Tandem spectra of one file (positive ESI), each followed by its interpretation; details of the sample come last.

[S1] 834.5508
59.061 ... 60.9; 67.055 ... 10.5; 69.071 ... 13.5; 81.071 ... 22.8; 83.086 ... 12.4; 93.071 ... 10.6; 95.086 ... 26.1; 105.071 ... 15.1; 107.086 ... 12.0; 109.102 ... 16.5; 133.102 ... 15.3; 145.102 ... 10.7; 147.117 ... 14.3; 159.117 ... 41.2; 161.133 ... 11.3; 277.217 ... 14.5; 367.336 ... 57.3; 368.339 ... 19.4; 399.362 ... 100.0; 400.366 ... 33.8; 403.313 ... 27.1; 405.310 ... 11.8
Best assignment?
Fragments with one fitting formula: 161.133 C12H17+, 159.117 C12H15+, 147.117 C11H15+, 145.102 C11H13+, 133.102 C10H13+, 109.102 C8H13+, 107.086 C8H11+, 105.071 C8H9+, 95.086 C7H11+, 93.071 C7H9+, 83.086 C6H11+, 81.071 C6H9+, 69.071 C5H9+, 67.055 C5H7+, 59.061 C2H7N2+. Observed at 724 s.

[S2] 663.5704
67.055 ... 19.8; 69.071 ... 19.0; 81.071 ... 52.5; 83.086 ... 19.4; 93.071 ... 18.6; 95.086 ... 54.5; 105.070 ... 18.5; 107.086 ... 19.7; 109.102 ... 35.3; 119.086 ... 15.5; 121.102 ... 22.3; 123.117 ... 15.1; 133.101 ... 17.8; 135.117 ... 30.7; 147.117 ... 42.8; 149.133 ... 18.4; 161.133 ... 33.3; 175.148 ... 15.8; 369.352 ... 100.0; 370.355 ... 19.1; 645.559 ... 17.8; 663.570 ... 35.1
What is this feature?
Likely formula C45H74O3 ([M+H]+, ion C45H75O3+). Class: Steroids and steroid derivatives. Observed at 702 s.
Assigned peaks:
67.055 = C5H7+
69.071 = C5H9+
81.071 = C6H9+
83.086 = C6H11+
93.071 = C7H9+
95.086 = C7H11+
105.070 = C8H9+
107.086 = C8H11+
109.102 = C8H13+
119.086 = C9H11+
121.102 = C9H13+
123.117 = C9H15+
133.101 = C10H13+
135.117 = C10H15+
147.117 = C11H15+
149.133 = C11H17+
161.133 = C12H17+
175.148 = C13H19+
369.352 = C27H45+
663.570 = precursor

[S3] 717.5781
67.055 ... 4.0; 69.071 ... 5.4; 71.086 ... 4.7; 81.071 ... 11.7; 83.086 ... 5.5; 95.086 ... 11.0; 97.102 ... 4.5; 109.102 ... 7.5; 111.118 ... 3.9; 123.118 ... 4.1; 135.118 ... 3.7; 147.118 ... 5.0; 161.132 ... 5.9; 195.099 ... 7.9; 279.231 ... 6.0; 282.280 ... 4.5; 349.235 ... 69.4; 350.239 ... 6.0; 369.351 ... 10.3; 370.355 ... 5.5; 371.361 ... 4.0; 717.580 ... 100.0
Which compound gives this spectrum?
Tentatively CCCCCCCCC=CCCCCCCCC(=O)OC(=O)OC1CCC2(C)C(=CCC3C2CCC2(C)C(C(C)CCCC(C)C)CCC32)C1 or a related isomer (C46H78O4, [M+Na]+). Another ion of the same compound would help confirm this. Observed at 706 s.
Assigned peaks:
67.055 = C5H7+
69.071 = C5H9+
71.086 = C5H11+
81.071 = C6H9+
83.086 = C6H11+
95.086 = C7H11+
97.102 = C7H13+
109.102 = C8H13+
111.118 = C8H15+
123.118 = C9H15+
135.118 = C10H15+
147.118 = C11H15+
161.132 = C12H17+
195.099 = C9H16NaO3+
349.235 = C19H34NaO4+
717.580 = precursor

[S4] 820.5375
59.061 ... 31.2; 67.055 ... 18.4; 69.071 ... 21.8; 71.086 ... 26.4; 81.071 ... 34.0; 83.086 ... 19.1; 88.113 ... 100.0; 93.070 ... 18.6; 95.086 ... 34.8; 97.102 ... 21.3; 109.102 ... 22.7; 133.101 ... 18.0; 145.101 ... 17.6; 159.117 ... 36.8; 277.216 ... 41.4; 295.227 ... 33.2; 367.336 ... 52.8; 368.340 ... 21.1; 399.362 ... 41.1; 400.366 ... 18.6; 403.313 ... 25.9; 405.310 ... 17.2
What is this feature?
Fragments with one fitting formula: 159.117 C12H15+, 145.101 C11H13+, 133.101 C10H13+, 109.102 C8H13+, 97.102 C7H13+, 95.086 C7H11+, 93.070 C7H9+, 88.113 C5H14N+, 83.086 C6H11+, 81.071 C6H9+, 71.086 C5H11+, 69.071 C5H9+, 67.055 C5H7+, 59.061 C2H7N2+. Observed at 698 s.

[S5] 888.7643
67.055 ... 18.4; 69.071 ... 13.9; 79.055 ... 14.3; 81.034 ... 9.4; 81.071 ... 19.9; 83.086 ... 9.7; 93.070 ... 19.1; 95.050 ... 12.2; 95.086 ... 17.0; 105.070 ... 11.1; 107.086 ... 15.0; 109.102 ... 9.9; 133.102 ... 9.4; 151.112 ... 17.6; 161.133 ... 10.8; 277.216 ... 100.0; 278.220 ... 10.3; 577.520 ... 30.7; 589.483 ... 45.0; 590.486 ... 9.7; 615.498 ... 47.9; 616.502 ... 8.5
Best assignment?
Ion formula probably C55H102NO7+. Observed at 720 s.
Assigned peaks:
67.055 = C5H7+
69.071 = C5H9+
79.055 = C6H7+
81.034 = C5H5O+
81.071 = C6H9+
83.086 = C6H11+
93.070 = C7H9+
95.050 = C6H7O+
95.086 = C7H11+
105.070 = C8H9+
107.086 = C8H11+
109.102 = C8H13+
133.102 = C10H13+
151.112 = C10H15O+
161.133 = C12H17+
277.216 = C18H29O2+
577.520 = C37H69O4+
589.483 = C37H65O5+
615.498 = C39H67O5+

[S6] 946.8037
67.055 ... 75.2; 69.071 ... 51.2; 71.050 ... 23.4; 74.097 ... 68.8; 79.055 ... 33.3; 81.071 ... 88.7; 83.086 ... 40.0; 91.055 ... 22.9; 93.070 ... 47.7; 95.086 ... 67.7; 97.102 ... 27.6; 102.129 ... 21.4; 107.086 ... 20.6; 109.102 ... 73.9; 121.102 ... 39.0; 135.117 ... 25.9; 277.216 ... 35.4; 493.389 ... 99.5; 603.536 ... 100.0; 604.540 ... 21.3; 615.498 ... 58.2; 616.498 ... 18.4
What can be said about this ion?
Ion formula probably C58H108NO8+. A better scan would help confirm this. Observed at 723 s.
Assigned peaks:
67.055 = C5H7+
69.071 = C5H9+
71.050 = C4H7O+
79.055 = C6H7+
81.071 = C6H9+
83.086 = C6H11+
91.055 = C7H7+
93.070 = C7H9+
95.086 = C7H11+
97.102 = C7H13+
107.086 = C8H11+
109.102 = C8H13+
121.102 = C9H13+
135.117 = C10H15+
277.216 = C18H29O2+
493.389 = C30H53O5+
603.536 = C39H71O4+
615.498 = C39H67O5+
616.498 = C38H66NO5+

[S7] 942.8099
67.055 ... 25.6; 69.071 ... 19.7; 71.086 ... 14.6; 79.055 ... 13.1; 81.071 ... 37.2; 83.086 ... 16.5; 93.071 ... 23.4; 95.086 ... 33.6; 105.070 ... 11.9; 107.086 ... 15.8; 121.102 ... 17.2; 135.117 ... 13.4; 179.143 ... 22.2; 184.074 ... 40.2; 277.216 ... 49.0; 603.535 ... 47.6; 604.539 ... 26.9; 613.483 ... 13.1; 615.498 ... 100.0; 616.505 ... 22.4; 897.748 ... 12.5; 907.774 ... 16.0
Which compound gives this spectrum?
Mass differences fit H2O + NH3 to 907.774. Fragments with one fitting formula: 135.117 C10H15+, 121.102 C9H13+, 107.086 C8H11+, 105.070 C8H9+, 95.086 C7H11+, 93.071 C7H9+, 83.086 C6H11+, 81.071 C6H9+, 79.055 C6H7+, 71.086 C5H11+, 69.071 C5H9+, 67.055 C5H7+. Observed at 719 s.

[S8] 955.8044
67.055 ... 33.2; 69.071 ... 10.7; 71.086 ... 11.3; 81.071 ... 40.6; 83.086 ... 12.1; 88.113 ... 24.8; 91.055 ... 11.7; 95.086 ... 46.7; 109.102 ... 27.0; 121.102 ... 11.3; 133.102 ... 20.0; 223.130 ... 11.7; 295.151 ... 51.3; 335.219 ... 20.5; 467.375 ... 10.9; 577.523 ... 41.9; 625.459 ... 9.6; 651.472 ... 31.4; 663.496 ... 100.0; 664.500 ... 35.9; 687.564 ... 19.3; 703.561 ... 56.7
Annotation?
Ion formula probably C59H107N2O7+. Another ion of the same compound would help confirm this. Observed at 716 s.
Assigned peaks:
67.055 = C5H7+
69.071 = C5H9+
71.086 = C5H11+
81.071 = C6H9+
83.086 = C6H11+
88.113 = C5H14N+
91.055 = C7H7+
95.086 = C7H11+
109.102 = C8H13+
121.102 = C9H13+
133.102 = C10H13+
223.130 = C8H19N2O5+
335.219 = C15H31N2O6+
467.375 = C28H51O5+
577.523 = C37H69O4+
663.496 = C38H67N2O7+
703.561 = C42H75N2O6+

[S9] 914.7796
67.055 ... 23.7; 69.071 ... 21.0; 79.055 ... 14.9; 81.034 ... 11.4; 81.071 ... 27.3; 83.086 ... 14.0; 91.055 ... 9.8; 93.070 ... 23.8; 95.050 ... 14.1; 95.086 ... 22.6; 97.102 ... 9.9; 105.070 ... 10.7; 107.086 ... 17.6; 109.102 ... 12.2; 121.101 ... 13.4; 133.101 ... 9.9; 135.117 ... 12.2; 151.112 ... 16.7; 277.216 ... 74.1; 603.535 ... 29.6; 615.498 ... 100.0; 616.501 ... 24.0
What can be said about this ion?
Ion formula probably C57H104NO7+. Observed at 723 s.
Assigned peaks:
67.055 = C5H7+
69.071 = C5H9+
79.055 = C6H7+
81.034 = C5H5O+
81.071 = C6H9+
83.086 = C6H11+
91.055 = C7H7+
93.070 = C7H9+
95.050 = C6H7O+
95.086 = C7H11+
97.102 = C7H13+
105.070 = C8H9+
107.086 = C8H11+
109.102 = C8H13+
121.101 = C9H13+
133.101 = C10H13+
135.117 = C10H15+
151.112 = C10H15O+
277.216 = C18H29O2+
603.535 = C39H71O4+
615.498 = C39H67O5+

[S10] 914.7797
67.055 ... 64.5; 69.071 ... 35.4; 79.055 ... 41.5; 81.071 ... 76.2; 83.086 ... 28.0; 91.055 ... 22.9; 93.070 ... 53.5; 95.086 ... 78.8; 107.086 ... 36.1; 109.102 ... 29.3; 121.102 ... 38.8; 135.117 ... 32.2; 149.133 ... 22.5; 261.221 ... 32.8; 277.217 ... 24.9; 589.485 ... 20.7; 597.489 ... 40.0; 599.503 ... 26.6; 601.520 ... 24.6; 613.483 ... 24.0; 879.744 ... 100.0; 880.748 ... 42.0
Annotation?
Ion formula probably C57H104NO7+. Observed at 699 s.
Assigned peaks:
67.055 = C5H7+
69.071 = C5H9+
79.055 = C6H7+
81.071 = C6H9+
83.086 = C6H11+
91.055 = C7H7+
93.070 = C7H9+
95.086 = C7H11+
107.086 = C8H11+
109.102 = C8H13+
121.102 = C9H13+
135.117 = C10H15+
149.133 = C11H17+
261.221 = C18H29O+
277.217 = C18H29O2+
589.485 = C37H65O5+
597.489 = C39H65O4+
599.503 = C39H67O4+
601.520 = C39H69O4+
613.483 = C39H65O5+
879.744 = C57H99O6+ (loss of H2O + NH3)

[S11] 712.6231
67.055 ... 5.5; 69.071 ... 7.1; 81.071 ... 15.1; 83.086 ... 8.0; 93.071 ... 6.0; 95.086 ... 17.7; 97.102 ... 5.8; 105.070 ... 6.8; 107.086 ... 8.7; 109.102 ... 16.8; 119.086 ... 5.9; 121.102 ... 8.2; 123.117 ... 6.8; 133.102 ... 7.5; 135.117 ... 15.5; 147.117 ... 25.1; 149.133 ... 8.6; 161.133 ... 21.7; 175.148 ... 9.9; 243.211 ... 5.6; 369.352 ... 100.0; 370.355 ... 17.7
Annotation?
Tentatively CCCCCCCCC=CCCCCCCCC(=O)OC(=O)OC1CCC2(C)C(=CCC3C2CCC2(C)C(C(C)CCCC(C)C)CCC32)C1 or a related isomer (C46H78O4, [M+NH4]+). Observed at 703 s.
Assigned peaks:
67.055 = C5H7+
69.071 = C5H9+
81.071 = C6H9+
83.086 = C6H11+
93.071 = C7H9+
95.086 = C7H11+
97.102 = C7H13+
105.070 = C8H9+
107.086 = C8H11+
109.102 = C8H13+
119.086 = C9H11+
121.102 = C9H13+
123.117 = C9H15+
133.102 = C10H13+
135.117 = C10H15+
147.117 = C11H15+
149.133 = C11H17+
161.133 = C12H17+
175.148 = C13H19+
243.211 = C18H27+
369.352 = C27H45+

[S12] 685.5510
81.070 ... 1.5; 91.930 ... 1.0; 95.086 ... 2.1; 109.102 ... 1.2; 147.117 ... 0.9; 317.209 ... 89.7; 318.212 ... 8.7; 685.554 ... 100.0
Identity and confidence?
Probably CE 18:3;O, C45H74O3, as [M+Na]+. Observed at 710 s.
Assigned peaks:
317.209 = C18H30NaO3+
685.554 = precursor

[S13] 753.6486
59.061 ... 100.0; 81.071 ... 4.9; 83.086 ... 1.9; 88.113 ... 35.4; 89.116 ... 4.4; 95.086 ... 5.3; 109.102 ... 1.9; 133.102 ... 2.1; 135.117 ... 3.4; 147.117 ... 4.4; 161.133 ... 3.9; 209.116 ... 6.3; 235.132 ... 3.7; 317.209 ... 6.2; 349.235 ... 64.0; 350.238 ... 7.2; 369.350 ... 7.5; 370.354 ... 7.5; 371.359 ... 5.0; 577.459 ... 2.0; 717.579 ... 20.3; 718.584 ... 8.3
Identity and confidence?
Ion formula probably C48H85N2O4+. Another ion of the same compound would help confirm this. Observed at 717 s.
Assigned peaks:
59.061 = C2H7N2+
81.071 = C6H9+
88.113 = C5H14N+
95.086 = C7H11+
147.117 = C11H15+
369.350 = C22H45N2O2+

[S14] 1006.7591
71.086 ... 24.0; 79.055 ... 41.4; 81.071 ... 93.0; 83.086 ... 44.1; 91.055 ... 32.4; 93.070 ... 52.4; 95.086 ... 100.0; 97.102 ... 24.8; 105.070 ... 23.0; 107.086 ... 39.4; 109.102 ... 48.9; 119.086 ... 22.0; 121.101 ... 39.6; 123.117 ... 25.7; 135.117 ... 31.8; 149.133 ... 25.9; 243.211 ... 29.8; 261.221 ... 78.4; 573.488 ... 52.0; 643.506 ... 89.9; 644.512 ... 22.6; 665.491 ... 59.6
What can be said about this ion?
Fragments with one fitting formula: 149.133 C11H17+, 135.117 C10H15+, 123.117 C9H15+, 121.101 C9H13+, 119.086 C9H11+, 109.102 C8H13+, 107.086 C8H11+, 105.070 C8H9+, 97.102 C7H13+, 95.086 C7H11+, 93.070 C7H9+, 91.055 C7H7+, 83.086 C6H11+, 81.071 C6H9+, 79.055 C6H7+, 71.086 C5H11+. Often a marker: 91.055 (benzyl or tropylium); isomers are possible. Observed at 714 s.

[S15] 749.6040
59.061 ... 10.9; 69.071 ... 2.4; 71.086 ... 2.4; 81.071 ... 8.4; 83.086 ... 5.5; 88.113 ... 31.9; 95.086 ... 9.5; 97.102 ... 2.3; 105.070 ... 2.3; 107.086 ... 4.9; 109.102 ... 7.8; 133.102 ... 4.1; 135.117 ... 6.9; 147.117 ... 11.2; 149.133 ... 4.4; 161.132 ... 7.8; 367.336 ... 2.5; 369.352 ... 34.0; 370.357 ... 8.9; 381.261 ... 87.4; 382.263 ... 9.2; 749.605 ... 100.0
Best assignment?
Likely formula C47H82O5 ([M+Na]+, ion C47H82NaO5+). Another ion of the same compound would help confirm this. Observed at 699 s.
Assigned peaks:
81.071 = C6H9+
83.086 = C6H11+
95.086 = C7H11+
107.086 = C8H11+
109.102 = C8H13+
133.102 = C10H13+
135.117 = C10H15+
147.117 = C11H15+
149.133 = C11H17+
161.132 = C12H17+
749.605 = precursor

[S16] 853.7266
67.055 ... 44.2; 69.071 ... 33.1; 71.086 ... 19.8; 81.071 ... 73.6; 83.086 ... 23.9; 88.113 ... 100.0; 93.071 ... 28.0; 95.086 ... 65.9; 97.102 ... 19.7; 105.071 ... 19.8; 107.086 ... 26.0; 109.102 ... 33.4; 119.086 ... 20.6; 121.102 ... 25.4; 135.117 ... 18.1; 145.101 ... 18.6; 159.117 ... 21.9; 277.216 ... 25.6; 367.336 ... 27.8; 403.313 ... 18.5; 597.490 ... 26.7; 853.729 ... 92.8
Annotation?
Ion formula probably C53H98NaO6+. A better scan would help confirm this. Observed at 699 s.
Assigned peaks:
67.055 = C5H7+
69.071 = C5H9+
71.086 = C5H11+
81.071 = C6H9+
83.086 = C6H11+
93.071 = C7H9+
95.086 = C7H11+
97.102 = C7H13+
105.071 = C8H9+
107.086 = C8H11+
109.102 = C8H13+
119.086 = C9H11+
121.102 = C9H13+
135.117 = C10H15+
145.101 = C11H13+
159.117 = C12H15+
597.490 = C37H66NaO4+
853.729 = precursor

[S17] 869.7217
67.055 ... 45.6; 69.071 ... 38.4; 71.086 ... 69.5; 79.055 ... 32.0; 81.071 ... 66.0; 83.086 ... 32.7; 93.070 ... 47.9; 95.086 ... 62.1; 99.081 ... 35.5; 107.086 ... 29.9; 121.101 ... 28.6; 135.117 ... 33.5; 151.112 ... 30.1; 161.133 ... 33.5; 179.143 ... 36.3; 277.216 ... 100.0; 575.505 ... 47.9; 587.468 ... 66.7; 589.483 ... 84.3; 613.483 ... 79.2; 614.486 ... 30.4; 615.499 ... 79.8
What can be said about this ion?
Ion formula probably C55H97O7+. Observed at 700 s.
Assigned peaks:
67.055 = C5H7+
69.071 = C5H9+
71.086 = C5H11+
79.055 = C6H7+
81.071 = C6H9+
83.086 = C6H11+
93.070 = C7H9+
95.086 = C7H11+
99.081 = C6H11O+
107.086 = C8H11+
121.101 = C9H13+
135.117 = C10H15+
151.112 = C10H15O+
161.133 = C12H17+
179.143 = C12H19O+
277.216 = C18H29O2+
575.505 = C37H67O4+
587.468 = C37H63O5+
589.483 = C37H65O5+
613.483 = C39H65O5+
615.499 = C39H67O5+

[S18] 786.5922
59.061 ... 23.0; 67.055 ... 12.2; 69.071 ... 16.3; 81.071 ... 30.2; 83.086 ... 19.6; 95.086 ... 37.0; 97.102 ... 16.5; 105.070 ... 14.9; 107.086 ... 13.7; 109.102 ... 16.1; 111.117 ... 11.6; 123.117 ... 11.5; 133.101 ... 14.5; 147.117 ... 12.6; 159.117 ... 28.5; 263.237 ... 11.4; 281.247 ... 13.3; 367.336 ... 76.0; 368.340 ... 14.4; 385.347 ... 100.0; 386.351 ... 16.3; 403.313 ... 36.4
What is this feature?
Fragments with one fitting formula: 159.117 C12H15+, 147.117 C11H15+, 133.101 C10H13+, 123.117 C9H15+, 111.117 C8H15+, 109.102 C8H13+, 107.086 C8H11+, 105.070 C8H9+, 97.102 C7H13+, 95.086 C7H11+, 83.086 C6H11+, 81.071 C6H9+, 69.071 C5H9+, 67.055 C5H7+, 59.061 C2H7N2+. Observed at 706 s.

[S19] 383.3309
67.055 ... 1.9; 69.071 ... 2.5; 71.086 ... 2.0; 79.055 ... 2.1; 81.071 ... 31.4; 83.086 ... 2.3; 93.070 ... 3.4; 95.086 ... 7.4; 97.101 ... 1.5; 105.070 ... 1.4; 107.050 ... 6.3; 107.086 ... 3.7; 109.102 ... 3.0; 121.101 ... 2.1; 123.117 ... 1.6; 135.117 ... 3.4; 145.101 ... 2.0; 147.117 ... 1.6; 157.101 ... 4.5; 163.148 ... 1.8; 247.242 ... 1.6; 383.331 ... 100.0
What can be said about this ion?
Tentatively 3,5-cholestadien-7-one, CC(C)CCCC(C)C1CCC2C3C(=O)C=C4C=CCCC4(C)C3CCC12C or a related isomer (C27H42O, [M+H]+). Class: Steroids and steroid derivatives. Observed at 697 s.
Candidates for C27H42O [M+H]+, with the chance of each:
3,5-cholestadien-7-one, CC(C)CCCC(C)C1CCC2C3C(=O)C=C4C=CCCC4(C)C3CCC12C, p=0.26
CC(C)CCCC(C)C1CCC2C3=CC=C4CC(=O)CCC4(C)C3CCC21C, p=0.20
CC(C)CCCC(C)C1CCC2C3=CC(=O)C4CC=CCC4(C)C3CCC21C, p=0.06
other, p=0.48
Assigned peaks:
67.055 = C5H7+
69.071 = C5H9+
71.086 = C5H11+
79.055 = C6H7+
81.071 = C6H9+
83.086 = C6H11+
93.070 = C7H9+
95.086 = C7H11+
97.101 = C7H13+
105.070 = C8H9+
107.050 = C7H7O+
107.086 = C8H11+
109.102 = C8H13+
121.101 = C9H13+
123.117 = C9H15+
135.117 = C10H15+
145.101 = C11H13+
147.117 = C11H15+
157.101 = C12H13+
163.148 = C12H19+
247.242 = C18H31+ (loss of C9H12O)
383.331 = precursor

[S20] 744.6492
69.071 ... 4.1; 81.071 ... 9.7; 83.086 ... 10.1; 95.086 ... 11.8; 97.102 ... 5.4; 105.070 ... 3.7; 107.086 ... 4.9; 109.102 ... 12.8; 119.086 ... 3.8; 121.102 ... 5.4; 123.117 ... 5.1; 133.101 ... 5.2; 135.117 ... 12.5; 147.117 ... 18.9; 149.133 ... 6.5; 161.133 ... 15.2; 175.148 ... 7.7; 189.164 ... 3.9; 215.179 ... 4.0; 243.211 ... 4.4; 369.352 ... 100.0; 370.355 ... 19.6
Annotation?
Likely formula C47H82O5 ([M+NH4]+, ion C47H86NO5+). Observed at 698 s.
Assigned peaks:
69.071 = C5H9+
81.071 = C6H9+
83.086 = C6H11+
95.086 = C7H11+
97.102 = C7H13+
107.086 = C8H11+
109.102 = C8H13+
121.102 = C9H13+
123.117 = C9H15+
133.101 = C10H13+
135.117 = C10H15+
147.117 = C11H15+
149.133 = C11H17+
161.133 = C12H17+
175.148 = C13H19+
243.211 = C18H27+
369.352 = C27H45+

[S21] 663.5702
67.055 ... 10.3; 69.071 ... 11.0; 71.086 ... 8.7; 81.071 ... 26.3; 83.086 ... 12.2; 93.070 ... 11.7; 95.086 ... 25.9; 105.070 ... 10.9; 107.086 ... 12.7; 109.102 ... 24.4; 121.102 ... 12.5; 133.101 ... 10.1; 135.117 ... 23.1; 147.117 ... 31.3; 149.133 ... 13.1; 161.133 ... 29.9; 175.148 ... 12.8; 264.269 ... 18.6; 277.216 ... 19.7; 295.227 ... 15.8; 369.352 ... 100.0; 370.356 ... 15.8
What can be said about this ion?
Likely formula C45H74O3 ([M+H]+, ion C45H75O3+). Observed at 720 s.
Assigned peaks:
67.055 = C5H7+
69.071 = C5H9+
71.086 = C5H11+
81.071 = C6H9+
83.086 = C6H11+
93.070 = C7H9+
95.086 = C7H11+
105.070 = C8H9+
107.086 = C8H11+
109.102 = C8H13+
121.102 = C9H13+
133.101 = C10H13+
135.117 = C10H15+
147.117 = C11H15+
149.133 = C11H17+
161.133 = C12H17+
175.148 = C13H19+
277.216 = C18H29O2+
295.227 = C18H31O3+
369.352 = C27H45+

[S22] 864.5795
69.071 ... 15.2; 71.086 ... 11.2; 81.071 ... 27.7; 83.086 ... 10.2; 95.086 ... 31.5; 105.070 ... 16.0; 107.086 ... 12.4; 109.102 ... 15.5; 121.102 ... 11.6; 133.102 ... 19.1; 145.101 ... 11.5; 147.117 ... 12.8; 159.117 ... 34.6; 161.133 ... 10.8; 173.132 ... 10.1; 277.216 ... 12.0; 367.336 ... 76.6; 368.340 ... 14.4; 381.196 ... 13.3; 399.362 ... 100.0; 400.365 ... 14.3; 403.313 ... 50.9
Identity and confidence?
Fragments with one fitting formula: 161.133 C12H17+, 159.117 C12H15+, 147.117 C11H15+, 145.101 C11H13+, 133.102 C10H13+, 121.102 C9H13+, 109.102 C8H13+, 107.086 C8H11+, 105.070 C8H9+, 95.086 C7H11+, 83.086 C6H11+, 81.071 C6H9+, 71.086 C5H11+, 69.071 C5H9+. Observed at 723 s.

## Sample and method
Source: Homo sapiens
Preparation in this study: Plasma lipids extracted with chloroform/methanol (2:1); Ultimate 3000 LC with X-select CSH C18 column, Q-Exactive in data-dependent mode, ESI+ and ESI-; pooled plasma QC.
This injection: extract: chloroform/methanol (2:1); material: plasma
Data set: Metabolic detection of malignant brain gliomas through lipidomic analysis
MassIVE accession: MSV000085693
